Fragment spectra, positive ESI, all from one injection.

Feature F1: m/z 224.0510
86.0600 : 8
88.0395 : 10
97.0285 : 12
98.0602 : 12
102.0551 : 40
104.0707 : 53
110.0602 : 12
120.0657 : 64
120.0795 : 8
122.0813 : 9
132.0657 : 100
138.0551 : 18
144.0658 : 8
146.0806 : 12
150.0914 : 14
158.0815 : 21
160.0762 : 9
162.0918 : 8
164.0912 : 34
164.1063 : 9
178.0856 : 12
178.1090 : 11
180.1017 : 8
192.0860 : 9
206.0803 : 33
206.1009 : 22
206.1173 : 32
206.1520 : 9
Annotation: Low-mass fragments fit 86.0600 C4H8NO+. RT 38 s.

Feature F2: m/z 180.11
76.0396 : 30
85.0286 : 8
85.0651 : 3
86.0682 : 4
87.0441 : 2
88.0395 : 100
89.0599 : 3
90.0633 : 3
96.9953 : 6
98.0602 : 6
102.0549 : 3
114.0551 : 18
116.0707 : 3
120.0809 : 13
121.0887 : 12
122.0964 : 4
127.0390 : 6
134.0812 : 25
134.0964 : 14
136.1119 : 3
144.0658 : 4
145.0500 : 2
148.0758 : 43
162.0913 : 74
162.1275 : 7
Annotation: Low-mass fragments fit 134.0812 C5H12NO3+, 98.0602 C5H8NO+. RT 38 s.

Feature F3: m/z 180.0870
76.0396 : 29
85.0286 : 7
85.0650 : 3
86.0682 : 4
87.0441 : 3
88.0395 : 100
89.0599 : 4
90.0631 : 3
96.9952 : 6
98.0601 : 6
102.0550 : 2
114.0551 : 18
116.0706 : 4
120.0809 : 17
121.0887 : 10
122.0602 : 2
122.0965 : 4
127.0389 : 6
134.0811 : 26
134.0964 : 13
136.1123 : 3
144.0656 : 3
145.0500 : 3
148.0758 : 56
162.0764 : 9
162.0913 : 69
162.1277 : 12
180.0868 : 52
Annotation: Low-mass fragments fit 162.0764 C6H12NO4+, 134.0811 C5H12NO3+, 114.0551 C5H8NO2+, 88.0395 C3H6NO2+, 76.0396 C2H6NO2+. RT 39 s.

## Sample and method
Source given for the study: environmental samples
Instrument: Q Exactive
Material: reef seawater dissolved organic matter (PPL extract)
Setting: coral reef, Moorea
Extract: solid-phase extraction (PPL)
Project: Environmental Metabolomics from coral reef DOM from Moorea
